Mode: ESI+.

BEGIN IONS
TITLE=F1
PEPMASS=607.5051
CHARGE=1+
91.0538 28 C7H7+
93.0695 55 C7H9+
95.0852 100 C7H11+
96.0885 10
97.0644 34 C6H9O+
97.1008 38 C7H13+
105.0695 16 C8H9+
107.0852 38 C8H11+
109.1009 55 C8H13+
110.1044 9
111.1164 14 C8H15+
117.0697 16 C9H9+
119.0853 17 C9H11+
121.1010 50 C9H13+
123.1165 18 C9H15+
131.0853 20 C10H11+
133.1009 9 C10H13+
135.1166 38 C10H15+
137.1324 6 C10H17+
143.0850 7 C11H11+
145.1008 11 C11H13+
147.1167 6 C11H15+
149.1321 14 C11H17+
159.1162 9 C12H15+
279.2678 79 C19H35O+
439.2038 15
495.2652 23
607.5088 26 precursor
END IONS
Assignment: Best ion formula, uncertain: C41H67O3+. RT 54.7 min.

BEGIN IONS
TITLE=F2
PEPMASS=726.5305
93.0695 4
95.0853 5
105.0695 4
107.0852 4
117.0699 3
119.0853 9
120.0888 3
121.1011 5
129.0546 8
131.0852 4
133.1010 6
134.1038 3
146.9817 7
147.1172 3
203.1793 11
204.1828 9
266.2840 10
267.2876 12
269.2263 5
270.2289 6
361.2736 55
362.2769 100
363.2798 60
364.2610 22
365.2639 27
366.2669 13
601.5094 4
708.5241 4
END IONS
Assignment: Best ion formula, uncertain: C41H75NO7P+. Likely class: Glycerophospholipids. The selected precursor is its M+2 isotope peak. RT 55.3 min.

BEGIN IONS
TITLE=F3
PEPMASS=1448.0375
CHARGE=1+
93.0695 7 C7H9+
95.0854 8 C7H11+
97.0641 3
105.0695 6 C8H9+
107.0853 6 C8H11+
109.1009 6 C8H13+
119.0853 11 C9H11+
121.1007 8 C9H13+
129.0543 6 C6H9O3+
131.0856 5 C10H11+
133.1013 8 C10H13+
135.1166 8 C10H15+
147.1165 3
149.1317 3
157.1005 3
171.1167 3
184.0719 3
199.1469 3
203.1792 14 C15H23+
266.2835 15 C18H36N+
269.2252 6 C20H29+
279.2675 16 C19H35O+
330.2787 3
361.2730 100 C23H37O3+
364.2611 35 C18H39NO4P+
583.5066 6
1161.8564 3
1374.6777 3
END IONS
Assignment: A weak lead: PE O-36:5, C41H74NO7P, [2M+H]+. Another ion of the same compound would help confirm this. RT 55.4 min.

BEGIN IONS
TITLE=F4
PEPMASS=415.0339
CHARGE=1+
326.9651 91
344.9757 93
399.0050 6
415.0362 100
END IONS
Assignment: Reads as inorganic or metal-containing ion. RT 55.6 min.

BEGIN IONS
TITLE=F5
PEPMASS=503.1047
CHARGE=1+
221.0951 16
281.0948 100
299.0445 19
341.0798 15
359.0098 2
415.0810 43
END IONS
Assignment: Reads as siloxane background ion. A better scan would help confirm this. RT 55.6 min.

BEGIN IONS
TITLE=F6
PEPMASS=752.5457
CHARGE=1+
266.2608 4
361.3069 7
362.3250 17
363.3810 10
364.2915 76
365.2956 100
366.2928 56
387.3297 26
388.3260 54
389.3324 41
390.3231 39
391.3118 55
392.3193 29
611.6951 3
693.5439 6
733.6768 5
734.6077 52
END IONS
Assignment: A weak lead: PE 38:4, C43H78NO8P, [M+H-H2O]+. The selected precursor is its M+2 isotope peak. RT 55.7 min.

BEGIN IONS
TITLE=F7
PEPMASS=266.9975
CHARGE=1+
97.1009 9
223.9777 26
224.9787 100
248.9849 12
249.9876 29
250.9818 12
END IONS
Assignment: Reads as inorganic or metal-containing ion. A better scan would help confirm this. RT 55.7 min.

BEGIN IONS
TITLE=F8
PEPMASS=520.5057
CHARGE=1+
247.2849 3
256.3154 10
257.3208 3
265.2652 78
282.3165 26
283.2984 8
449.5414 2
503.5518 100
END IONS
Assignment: The ion is C34H66NO2+. A better scan would help confirm this. Some main peaks are unassigned, so the spectrum may be mixed. RT 56.0 min.

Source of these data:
Organism: Homo sapiens
Instrument: LTQ Orbitrap Velos
Treatment: MERS-CoV expressing RFP infection
Time: 7 hours
Method: lipidomics, positive mode
Material: Calu-3 2B4 cells
Dataset: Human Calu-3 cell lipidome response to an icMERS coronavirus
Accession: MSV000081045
